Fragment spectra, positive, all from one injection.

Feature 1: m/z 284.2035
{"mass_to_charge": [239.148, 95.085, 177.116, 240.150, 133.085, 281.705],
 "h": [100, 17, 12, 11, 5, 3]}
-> Losses from the precursor: C2H7N to 239.148. Candidate ion formulas, none certain: C16H30NOS+ 0.27. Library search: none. Retention time: 64 s.

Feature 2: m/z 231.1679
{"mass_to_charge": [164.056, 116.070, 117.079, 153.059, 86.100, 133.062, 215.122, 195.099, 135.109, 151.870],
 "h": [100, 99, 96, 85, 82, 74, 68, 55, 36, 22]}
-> Ion formula probably C11H23N2O3+. This scan alone may not settle the call. Retention time: 108 s.

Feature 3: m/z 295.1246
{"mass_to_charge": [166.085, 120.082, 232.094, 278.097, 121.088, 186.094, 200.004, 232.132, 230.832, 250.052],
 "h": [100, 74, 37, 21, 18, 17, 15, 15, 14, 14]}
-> Losses from the precursor: NH3 to 278.097. Candidate ion formulas, none certain: C13H19N4O2S+ 0.09. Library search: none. Retention time: 110 s.

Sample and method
Sample origin: Homo sapiens
Acquired on: maXis
Preparation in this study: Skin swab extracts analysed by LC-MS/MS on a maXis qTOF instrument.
Material: skin swab extract
Dataset: skin swabs
Repository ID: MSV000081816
